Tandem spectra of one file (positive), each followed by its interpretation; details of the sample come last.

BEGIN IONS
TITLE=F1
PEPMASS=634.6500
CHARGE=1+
57.0705 100 C4H9+
95.0855 69 C7H11+
581.2524 64
89.0599 62
226.9520 61
90.9765 58
109.1020 45 C8H13+
194.7960 44
573.8859 44
67.0548 42 C5H7+
175.0511 41
END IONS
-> Tentative composition C42H84NO2+. Retention time: 10.5 min.

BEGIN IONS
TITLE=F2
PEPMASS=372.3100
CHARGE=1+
283.2625 100 C18H35O2+ loss of C3H7NO2
356.2117 40
57.0705 20 C4H9+
344.1757 19
95.0858 19 C7H11+
81.0703 18 C6H9+
71.0860 7 C5H11+
67.0549 7 C5H7+
148.1195 6
109.1013 6 C8H13+
90.9771 6
96.0890 6
162.1358 6
69.0706 5 C5H9+
73.0288 5 C3H5O2+
84.0891 5
82.0738 5
110.1042 5
85.1014 4 C6H13+
97.1014 4 C7H13+
161.1325 4
101.0605 4
END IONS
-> Tentative composition C21H42NO4+. Retention time: 10.5 min.

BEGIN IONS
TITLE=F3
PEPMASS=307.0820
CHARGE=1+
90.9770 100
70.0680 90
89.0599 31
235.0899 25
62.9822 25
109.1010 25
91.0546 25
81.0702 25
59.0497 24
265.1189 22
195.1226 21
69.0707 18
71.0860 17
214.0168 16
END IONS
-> Tentative composition C16H11N4O3+. This spectrum alone may not be enough to confirm it. Retention time: 10.5 min.

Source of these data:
Acquired on: Q Exactive
Preparation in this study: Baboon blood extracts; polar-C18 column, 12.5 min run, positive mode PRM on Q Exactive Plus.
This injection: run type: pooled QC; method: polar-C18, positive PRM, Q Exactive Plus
Title: Massive UTEP BB Pos PRM 04192019
Accession: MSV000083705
